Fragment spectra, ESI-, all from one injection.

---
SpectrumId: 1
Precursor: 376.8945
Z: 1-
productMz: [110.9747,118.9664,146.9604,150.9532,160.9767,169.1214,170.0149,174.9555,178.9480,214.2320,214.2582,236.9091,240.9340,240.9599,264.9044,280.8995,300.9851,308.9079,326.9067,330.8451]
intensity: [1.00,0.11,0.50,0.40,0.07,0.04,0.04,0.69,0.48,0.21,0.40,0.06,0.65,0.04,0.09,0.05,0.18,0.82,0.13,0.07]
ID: Likely inorganic or metal-containing ion. Retention time: 11.9 min. CE 40.

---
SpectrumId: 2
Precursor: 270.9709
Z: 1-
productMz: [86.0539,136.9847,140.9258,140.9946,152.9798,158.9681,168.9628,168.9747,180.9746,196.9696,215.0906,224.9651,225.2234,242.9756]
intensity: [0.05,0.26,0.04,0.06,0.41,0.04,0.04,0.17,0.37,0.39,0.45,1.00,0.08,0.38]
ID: Likely inorganic or metal-containing ion. Retention time: 12.0 min. CE 40.

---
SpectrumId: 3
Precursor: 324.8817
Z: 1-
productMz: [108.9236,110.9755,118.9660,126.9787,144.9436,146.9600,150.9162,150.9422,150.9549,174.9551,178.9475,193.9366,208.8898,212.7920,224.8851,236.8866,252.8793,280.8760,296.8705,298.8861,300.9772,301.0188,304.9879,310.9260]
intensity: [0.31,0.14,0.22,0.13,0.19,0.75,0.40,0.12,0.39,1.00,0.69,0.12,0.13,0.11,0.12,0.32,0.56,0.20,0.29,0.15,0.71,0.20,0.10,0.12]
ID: Likely inorganic or metal-containing ion. Retention time: 12.0 min. CE 40.

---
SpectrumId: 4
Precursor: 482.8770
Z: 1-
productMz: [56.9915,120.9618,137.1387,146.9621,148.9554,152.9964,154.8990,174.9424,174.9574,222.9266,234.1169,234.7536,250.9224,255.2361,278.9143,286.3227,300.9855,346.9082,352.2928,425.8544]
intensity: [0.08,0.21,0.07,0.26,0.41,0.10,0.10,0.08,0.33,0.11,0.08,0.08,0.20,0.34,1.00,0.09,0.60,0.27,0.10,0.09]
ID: Likely inorganic or metal-containing ion. Retention time: 12.0 min. CE 40.

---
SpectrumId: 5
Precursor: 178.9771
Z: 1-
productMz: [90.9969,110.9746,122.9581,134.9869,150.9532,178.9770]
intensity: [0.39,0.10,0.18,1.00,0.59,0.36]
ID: Likely inorganic or metal-containing ion. Retention time: 12.0 min. CE 40.

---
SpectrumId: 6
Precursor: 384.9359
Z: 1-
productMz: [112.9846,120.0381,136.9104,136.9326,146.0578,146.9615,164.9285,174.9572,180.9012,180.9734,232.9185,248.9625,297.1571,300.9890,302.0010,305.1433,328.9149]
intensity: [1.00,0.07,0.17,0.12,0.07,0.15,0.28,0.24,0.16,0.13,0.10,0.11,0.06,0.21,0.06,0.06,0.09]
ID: Likely inorganic or metal-containing ion. Retention time: 12.0 min. CE 40.

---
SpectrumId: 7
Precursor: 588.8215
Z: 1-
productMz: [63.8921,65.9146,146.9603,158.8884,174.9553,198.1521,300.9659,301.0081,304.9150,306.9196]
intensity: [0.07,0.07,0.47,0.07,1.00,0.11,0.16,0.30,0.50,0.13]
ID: Likely inorganic or metal-containing ion. Retention time: 11.9 min. CE 40.

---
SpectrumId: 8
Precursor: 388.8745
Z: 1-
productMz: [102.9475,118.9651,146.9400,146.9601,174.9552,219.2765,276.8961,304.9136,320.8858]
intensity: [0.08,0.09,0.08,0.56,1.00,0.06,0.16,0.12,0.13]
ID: Likely inorganic or metal-containing ion. Retention time: 11.9 min. CE 40.

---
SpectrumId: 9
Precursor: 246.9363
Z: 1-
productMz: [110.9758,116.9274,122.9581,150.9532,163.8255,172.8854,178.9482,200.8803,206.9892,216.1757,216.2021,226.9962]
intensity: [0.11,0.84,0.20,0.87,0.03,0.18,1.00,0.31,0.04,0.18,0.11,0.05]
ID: Likely inorganic or metal-containing ion. Retention time: 12.0 min. CE 40.

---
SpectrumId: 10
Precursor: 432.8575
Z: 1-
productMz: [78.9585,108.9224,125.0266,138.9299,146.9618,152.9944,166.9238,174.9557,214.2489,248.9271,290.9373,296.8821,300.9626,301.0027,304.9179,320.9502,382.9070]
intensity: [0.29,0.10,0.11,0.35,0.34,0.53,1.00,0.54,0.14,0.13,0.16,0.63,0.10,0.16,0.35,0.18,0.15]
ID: Likely inorganic or metal-containing ion. Retention time: 11.9 min. CE 40.

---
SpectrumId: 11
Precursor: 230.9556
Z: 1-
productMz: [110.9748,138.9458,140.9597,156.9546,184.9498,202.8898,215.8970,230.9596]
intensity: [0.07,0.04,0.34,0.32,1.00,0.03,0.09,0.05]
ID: Likely inorganic or metal-containing ion. Retention time: 12.0 min. CE 40.

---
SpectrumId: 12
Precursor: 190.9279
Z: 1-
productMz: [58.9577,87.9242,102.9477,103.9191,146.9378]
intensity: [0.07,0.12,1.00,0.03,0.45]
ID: Likely inorganic or metal-containing ion. Retention time: 11.9 min. CE 40.

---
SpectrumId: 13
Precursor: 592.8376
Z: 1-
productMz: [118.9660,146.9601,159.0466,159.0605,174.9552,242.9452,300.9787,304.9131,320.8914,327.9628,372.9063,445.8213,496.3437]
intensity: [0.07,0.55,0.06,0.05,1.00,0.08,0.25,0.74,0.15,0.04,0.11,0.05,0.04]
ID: Likely inorganic or metal-containing ion. Retention time: 11.9 min. CE 40.

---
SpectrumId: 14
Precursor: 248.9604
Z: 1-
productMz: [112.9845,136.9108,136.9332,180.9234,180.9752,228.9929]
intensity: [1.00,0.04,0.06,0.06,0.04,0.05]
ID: Likely inorganic or metal-containing ion. This scan alone may not settle the call. Retention time: 11.9 min. CE 40.

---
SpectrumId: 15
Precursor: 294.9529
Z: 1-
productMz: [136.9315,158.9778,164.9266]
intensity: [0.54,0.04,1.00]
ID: Likely inorganic or metal-containing ion. The spectrum may be mixed. Retention time: 11.9 min. CE 40.

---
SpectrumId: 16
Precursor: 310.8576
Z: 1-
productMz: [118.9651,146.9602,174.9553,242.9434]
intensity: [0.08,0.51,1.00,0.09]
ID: Likely inorganic or metal-containing ion. The spectrum may be mixed. Retention time: 12.0 min. CE 40.

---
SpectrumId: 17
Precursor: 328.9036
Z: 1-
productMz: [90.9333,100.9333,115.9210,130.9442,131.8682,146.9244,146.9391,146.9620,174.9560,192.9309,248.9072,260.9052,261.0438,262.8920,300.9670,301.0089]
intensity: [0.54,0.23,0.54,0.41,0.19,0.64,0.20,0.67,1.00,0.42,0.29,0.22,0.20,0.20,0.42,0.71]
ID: Likely inorganic or metal-containing ion. Retention time: 12.0 min. CE 40.

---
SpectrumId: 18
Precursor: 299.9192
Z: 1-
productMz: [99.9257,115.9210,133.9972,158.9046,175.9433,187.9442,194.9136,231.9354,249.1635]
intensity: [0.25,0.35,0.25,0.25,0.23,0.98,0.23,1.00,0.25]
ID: Likely inorganic or metal-containing ion. Retention time: 12.0 min. CE 40.

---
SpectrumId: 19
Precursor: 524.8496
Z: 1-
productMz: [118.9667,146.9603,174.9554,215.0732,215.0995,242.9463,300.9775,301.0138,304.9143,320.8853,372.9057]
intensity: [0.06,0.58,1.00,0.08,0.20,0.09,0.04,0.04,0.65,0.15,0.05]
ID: Likely inorganic or metal-containing ion. Retention time: 11.9 min. CE 40.

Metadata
Source: Triticum aestivum
Instrument: Thermo Q Exactive HF-X Orbitrap
Preparation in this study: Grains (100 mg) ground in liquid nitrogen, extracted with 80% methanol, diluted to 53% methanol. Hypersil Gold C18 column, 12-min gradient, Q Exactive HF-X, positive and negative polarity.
Sample: material: grain; method: negative polarity, C18; extract: 80% methanol; strain: Zhengmai 7698; chromatography: Reversed phase; Thermo Hypersil GOLD C18 (100 x 2.1mm, 1.9um)
Dataset: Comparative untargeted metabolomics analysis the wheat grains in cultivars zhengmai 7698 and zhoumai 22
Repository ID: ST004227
